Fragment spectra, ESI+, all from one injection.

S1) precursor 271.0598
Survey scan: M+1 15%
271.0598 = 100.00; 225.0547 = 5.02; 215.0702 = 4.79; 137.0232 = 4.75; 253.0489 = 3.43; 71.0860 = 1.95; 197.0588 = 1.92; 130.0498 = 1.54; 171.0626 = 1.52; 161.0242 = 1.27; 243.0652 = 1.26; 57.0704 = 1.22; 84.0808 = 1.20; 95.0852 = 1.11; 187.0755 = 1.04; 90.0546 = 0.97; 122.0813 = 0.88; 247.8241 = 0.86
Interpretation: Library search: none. No formula scored well. Losses from the precursor: H2O to 253.0489, CO to 243.0652, CH2O2 to 225.0547, C2H2O3 to 197.0588. Low-mass fragments fit 130.0498 C5H8NO3+, 122.0813 C4H12NO3+, 90.0546 C3H8NO2+, 84.0808 C5H10N+, 71.0860 C5H11+, 57.0704 C4H9+. Possible markers: 84.0808 (lysine or pipecolate immonium). RT = 488 s Energy setting: 30.

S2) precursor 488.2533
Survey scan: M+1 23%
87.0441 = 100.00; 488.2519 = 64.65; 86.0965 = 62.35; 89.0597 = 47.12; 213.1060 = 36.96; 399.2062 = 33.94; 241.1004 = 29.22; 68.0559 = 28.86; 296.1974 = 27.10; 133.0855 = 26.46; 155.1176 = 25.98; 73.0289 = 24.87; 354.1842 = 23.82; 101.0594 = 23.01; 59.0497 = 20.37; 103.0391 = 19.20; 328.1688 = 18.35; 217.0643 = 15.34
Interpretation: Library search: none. No formula scored well. Low-mass fragments fit 103.0391 C4H7O3+, 89.0597 C4H9O2+, 87.0441 C4H7O2+, 86.0965 C5H12N+, 73.0289 C3H5O2+, 59.0497 C3H7O+. Possible markers: 89.0597 (polyethylene glycol unit), 86.0965 (leucine or isoleucine immonium). RT = 493 s Energy setting: 30.

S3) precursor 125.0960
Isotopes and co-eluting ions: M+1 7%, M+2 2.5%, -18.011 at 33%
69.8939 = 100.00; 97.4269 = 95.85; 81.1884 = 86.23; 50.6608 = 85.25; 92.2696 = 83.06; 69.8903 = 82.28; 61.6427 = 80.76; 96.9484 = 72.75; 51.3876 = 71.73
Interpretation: Best ion formula, uncertain: C8H13O+. Some main peaks are unassigned, so the spectrum may be mixed. RT = 494 s Energy setting: 30.

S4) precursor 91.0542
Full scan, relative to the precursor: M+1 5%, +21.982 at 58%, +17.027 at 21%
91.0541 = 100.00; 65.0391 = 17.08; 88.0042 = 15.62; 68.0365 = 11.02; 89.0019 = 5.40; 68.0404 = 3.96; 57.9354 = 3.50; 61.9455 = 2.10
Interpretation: Best ion formula, uncertain: C7H7+. RT = 495 s Energy setting: 30.

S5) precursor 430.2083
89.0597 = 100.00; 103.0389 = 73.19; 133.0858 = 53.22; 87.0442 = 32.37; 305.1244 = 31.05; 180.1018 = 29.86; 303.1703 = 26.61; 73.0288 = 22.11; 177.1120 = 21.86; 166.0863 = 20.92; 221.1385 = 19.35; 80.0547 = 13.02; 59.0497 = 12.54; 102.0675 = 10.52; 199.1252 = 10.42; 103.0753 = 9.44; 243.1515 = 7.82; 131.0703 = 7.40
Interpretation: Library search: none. No formula scored well. Low-mass fragments fit 133.0858 C6H13O3+, 131.0703 C6H11O3+, 103.0753 C5H11O2+, 103.0389 C4H7O3+, 89.0597 C4H9O2+, 87.0442 C4H7O2+, 73.0288 C3H5O2+, 59.0497 C3H7O+. Possible markers: 133.0858 (polyethylene glycol unit), 89.0597 (polyethylene glycol unit). The spectrum may be mixed. RT = 496 s Energy setting: 30.

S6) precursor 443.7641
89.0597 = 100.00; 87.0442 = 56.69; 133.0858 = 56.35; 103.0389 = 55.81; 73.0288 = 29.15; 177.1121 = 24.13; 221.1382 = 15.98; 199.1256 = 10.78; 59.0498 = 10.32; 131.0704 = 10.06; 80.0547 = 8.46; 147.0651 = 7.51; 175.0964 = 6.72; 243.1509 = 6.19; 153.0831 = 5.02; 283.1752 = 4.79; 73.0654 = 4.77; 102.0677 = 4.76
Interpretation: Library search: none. No formula scored well. Low-mass fragments fit 133.0858 C6H13O3+, 131.0704 C6H11O3+, 103.0389 C4H7O3+, 89.0597 C4H9O2+, 87.0442 C4H7O2+, 73.0288 C3H5O2+, 59.0498 C3H7O+. Possible markers: 133.0858 (polyethylene glycol unit), 89.0597 (polyethylene glycol unit). The spectrum may be mixed. RT = 496 s Energy setting: 30.

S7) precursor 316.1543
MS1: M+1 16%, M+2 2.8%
316.1544 = 100.00 precursor; 169.0648 = 91.80 C12H9O+; 215.0702 = 91.06 C13H11O3+; 84.0809 = 40.92 C5H10N+; 128.0704 = 33.74 C6H10NO2+; 197.0599 = 29.37 C13H9O2+; 141.0696 = 27.27 C11H9+; 187.0751 = 26.39 C12H11O2+; 102.0913 = 21.31 C5H12NO+; 173.0595 = 8.48 C11H9O2+; 149.0601 = 8.09 C9H9O2+; 100.0757 = 7.64 C5H10NO+; 131.0489 = 6.59 C9H7O+; 86.0966 = 6.48 C5H12N+; 180.1012 = 5.12 C10H14NO2+; 143.1180 = 5.08; 56.0501 = 4.81 C3H6N+; 216.0742 = 4.17
Interpretation: Ion C18H22NO4+, likely [M+H]+ of C18H21NO4; structure open. Estimated probability 0.88. RT = 498 s Energy setting: 30.

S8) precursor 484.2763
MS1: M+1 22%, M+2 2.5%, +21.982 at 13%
101.0709 = 100.00 C4H9N2O+; 339.1662 = 92.72 C15H23N4O5+; 84.0445 = 70.61 C4H6NO+; 183.1127 = 48.19 C9H15N2O2+; 86.0965 = 34.96 C5H12N+; 257.1492 = 30.00 C12H21N2O4+; 110.0712 = 28.91 C5H8N3+; 146.1176 = 27.15 C7H16NO2+; 197.1283 = 25.68 C10H17N2O2+; 211.1077 = 24.54 C10H15N2O3+; 72.0812 = 23.06 C4H10N+; 256.1651 = 21.74 C12H22N3O3+; 274.1757 = 15.97 C12H24N3O4+; 156.0768 = 11.56 C6H10N3O2+; 83.0606 = 11.13 C4H7N2+; 438.2955 = 9.80; 129.0659 = 8.20 C5H9N2O2+; 452.2493 = 7.39 C21H34N5O6+ (loss of CH4O)
Interpretation: Ion C22H38N5O7+, likely [M+H]+ of C22H37N5O7; structure open. Estimated probability 0.76. RT = 506 s Energy setting: 30.

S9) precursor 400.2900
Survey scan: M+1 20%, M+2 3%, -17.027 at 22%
59.0497 = 100.00 C3H7O+; 383.2635 = 34.96 C18H39O8+ (loss of NH3); 117.0909 = 30.66 C6H13O2+; 89.0598 = 20.94 C4H9O2+; 175.1329 = 14.88 C9H19O3+; 133.0859 = 11.26 C6H13O3+; 151.0964 = 7.76 C6H15O4+; 209.1379 = 6.79 C9H21O5+; 267.1800 = 5.95 C12H27O6+; 87.0442 = 5.90 C4H7O2+; 68.9265 = 5.71; 73.0288 = 5.17 C3H5O2+; 57.0340 = 4.30 C3H5O+; 193.0494 = 3.66; 70.0655 = 3.65
Interpretation: Ion C18H42NO8+, likely [M+NH4]+ of C18H38O8; structure open. Estimated probability 0.90. RT = 506 s Energy setting: 30.
Ranked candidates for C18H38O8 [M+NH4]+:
CC(CO)OCC(C)OCC(C)OCC(C)OCCOCCOCCO (in silico) 0.17
none of these 0.83

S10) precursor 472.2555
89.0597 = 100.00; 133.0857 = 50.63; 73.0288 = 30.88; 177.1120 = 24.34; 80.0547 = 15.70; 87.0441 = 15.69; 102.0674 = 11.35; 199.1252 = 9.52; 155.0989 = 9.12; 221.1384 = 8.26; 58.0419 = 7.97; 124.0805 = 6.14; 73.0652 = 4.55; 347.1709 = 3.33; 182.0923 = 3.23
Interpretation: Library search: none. No formula scored well. Low-mass fragments fit 133.0857 C6H13O3+, 89.0597 C4H9O2+, 87.0441 C4H7O2+, 73.0288 C3H5O2+. Possible markers: 133.0857 (polyethylene glycol unit), 89.0597 (polyethylene glycol unit). The spectrum may be mixed. RT = 510 s Energy setting: 30.

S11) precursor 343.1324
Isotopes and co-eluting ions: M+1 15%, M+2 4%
343.1320 = 100.00 precursor; 184.0426 = 95.46 C8H10NO2S+; 86.0965 = 15.58 C5H12N+; 325.1526 = 13.67; 297.1263 = 12.19 C14H21N2O3S+ (loss of CH2O2); 202.0835 = 11.67; 126.0552 = 7.27 C6H8NO2+; 124.0755 = 6.32 C7H10NO+; 156.0477 = 5.22 C7H10NOS+; 115.0210 = 4.87 C5H7OS+; 67.9235 = 4.80; 138.0547 = 3.78; 67.9276 = 3.71; 185.0455 = 3.48; 166.0319 = 3.38; 172.0784 = 3.30
Interpretation: Ion C15H23N2O5S+, likely [M+H]+ of C15H22N2O5S; structure open. Estimated probability 0.88. RT = 527 s Energy setting: 30.

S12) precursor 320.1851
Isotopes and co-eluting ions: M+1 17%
320.1865 = 100.00 precursor; 123.0439 = 92.63 C7H7O2+; 102.0912 = 50.49 C5H12NO+; 167.0900 = 28.39; 166.0863 = 27.42 C9H12NO2+; 149.0789 = 25.71; 148.0756 = 24.58 C9H10NO+; 195.0845 = 24.44; 84.0809 = 21.92 C5H10N+; 302.1555 = 17.02; 274.1620 = 13.20; 194.0807 = 11.85 C10H12NO3+; 124.0754 = 11.44 C7H10NO+; 125.0840 = 11.19; 81.0703 = 10.21 C6H9+; 191.1069 = 9.34 C12H15O2+; 288.1850 = 6.68; 297.1884 = 4.22
Interpretation: Best ion formula, uncertain: C18H26NO4+. Estimated probability 0.84. RT = 539 s Energy setting: 30.
Ranked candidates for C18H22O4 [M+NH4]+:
Nordihydroguaiaretic acid, CC(Cc1ccc(O)c(O)c1)C(C)Cc1ccc(O)c(O)c1 0.10
none of these 0.90

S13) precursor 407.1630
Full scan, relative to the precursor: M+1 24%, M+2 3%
276.0690 = 100.00 C14H14NO3S+; 322.0746 = 93.65 C15H16NO5S+ (loss of C5H11N); 407.1634 = 82.57 precursor; 193.0317 = 57.28 C10H9O2S+; 88.0394 = 55.18 C3H6NO2+; 109.0284 = 25.07 C6H5O2+; 277.0507 = 24.49; 233.0271 = 22.23 C12H9O3S+; 89.0598 = 17.87; 208.0427 = 16.87 C10H10NO2S+; 227.0376 = 15.77 C10H11O4S+; 304.0642 = 15.19 C15H14NO4S+; 155.0161 = 15.08 C7H7O2S+; 209.0268 = 14.95 C10H9O3S+; 235.0423 = 14.78 C12H11O3S+; 86.0965 = 14.62 C5H12N+; 294.0792 = 13.05 C14H16NO4S+; 149.0057 = 11.05 C8H5OS+
Interpretation: Ion C20H27N2O5S+, likely [M+H]+ of C20H26N2O5S; structure open. Estimated probability 0.84. RT = 540 s Energy setting: 30.

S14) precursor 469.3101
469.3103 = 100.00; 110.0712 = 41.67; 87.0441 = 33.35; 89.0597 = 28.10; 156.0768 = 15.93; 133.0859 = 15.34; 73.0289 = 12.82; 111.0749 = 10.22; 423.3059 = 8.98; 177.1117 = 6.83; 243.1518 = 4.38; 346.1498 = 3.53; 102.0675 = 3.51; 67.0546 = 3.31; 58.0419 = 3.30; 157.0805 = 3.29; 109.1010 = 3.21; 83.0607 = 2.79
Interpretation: Ion C24H42N3O6+, likely [M+H]+ of C24H41N3O6; structure open. What was isolated is the M+1 isotope of that ion. Estimated probability 0.88. The spectrum may be mixed. RT = 552 s Energy setting: 30.

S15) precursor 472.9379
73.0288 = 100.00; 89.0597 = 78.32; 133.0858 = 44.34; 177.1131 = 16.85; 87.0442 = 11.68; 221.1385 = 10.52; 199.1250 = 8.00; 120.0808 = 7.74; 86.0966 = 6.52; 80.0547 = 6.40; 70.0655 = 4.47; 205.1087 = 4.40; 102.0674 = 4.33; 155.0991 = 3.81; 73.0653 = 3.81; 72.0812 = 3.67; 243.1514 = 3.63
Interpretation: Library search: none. No formula scored well. Low-mass fragments fit 133.0858 C6H13O3+, 120.0808 C8H10N+, 89.0597 C4H9O2+, 87.0442 C4H7O2+, 86.0966 C5H12N+, 73.0288 C3H5O2+. Possible markers: 133.0858 (polyethylene glycol unit), 89.0597 (polyethylene glycol unit). The spectrum may be mixed. RT = 553 s Energy setting: 30.

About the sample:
Mass spectrometer: Thermo Scientific Q Exactive Plus
Repository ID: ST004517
